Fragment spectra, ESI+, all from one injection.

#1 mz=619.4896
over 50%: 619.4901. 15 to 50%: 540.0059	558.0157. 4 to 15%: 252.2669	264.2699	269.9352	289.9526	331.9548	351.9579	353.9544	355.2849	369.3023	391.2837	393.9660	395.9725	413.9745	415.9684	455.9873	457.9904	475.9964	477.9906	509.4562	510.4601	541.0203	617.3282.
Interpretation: Ion formula C36H68NaO6+; adduct and structure open. Much of the strong signal is not assigned to this ion. RT = 775 s

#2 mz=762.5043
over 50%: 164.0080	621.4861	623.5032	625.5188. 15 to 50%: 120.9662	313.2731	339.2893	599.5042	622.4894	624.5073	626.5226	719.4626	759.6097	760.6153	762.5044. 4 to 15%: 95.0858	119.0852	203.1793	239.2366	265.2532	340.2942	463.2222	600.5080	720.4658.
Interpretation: Probably PE 36:4, C41H74NO8P, as [M+Na]+. Another ion of the same compound would help confirm this. RT = 788 s.
Peak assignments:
m/z 762.5044 precursor
m/z 719.4626 C39H69NaO8P+ loss of C2H5N
m/z 599.5042 C39H67O4+ loss of C2H7NNaO4P
m/z 463.2222 C23H37NaO6P+
m/z 339.2893 C21H39O3+
m/z 313.2731 C19H37O3+
m/z 265.2532 C18H33O+
m/z 239.2366 C16H31O+
m/z 203.1793 C15H23+
m/z 164.0080 C2H8NNaO4P+
m/z 119.0852 C9H11+
m/z 95.0858 C7H11+

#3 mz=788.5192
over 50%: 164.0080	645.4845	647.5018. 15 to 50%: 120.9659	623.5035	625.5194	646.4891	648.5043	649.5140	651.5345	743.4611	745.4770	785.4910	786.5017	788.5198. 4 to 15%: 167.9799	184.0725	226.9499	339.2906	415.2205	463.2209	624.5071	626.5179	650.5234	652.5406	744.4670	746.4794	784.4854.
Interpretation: Tentative composition C43H76NNaO8P+. Likely class: Glycerophospholipids. RT = 791 s.
Peak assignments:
m/z 788.5198 precursor
m/z 745.4770 C41H71NaO8P+ loss of C2H5N
m/z 743.4611 C41H69NaO8P+ loss of C2H7N
m/z 625.5194 C41H69O4+ loss of C2H7NNaO4P
m/z 623.5035 C41H67O4+ loss of C2H9NNaO4P
m/z 463.2209 C23H37NaO6P+
m/z 339.2906 C21H39O3+
m/z 164.0080 C2H8NNaO4P+

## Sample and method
Source given for the study: food metagenome
Instrument: maXis
Preparation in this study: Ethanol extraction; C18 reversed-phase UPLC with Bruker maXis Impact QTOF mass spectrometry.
Method: C18 RP-UPLC, Bruker maXis Impact QTOF
Material: food
Extract: ethanol
Study: ONR - Human Diet - QTOF
MassIVE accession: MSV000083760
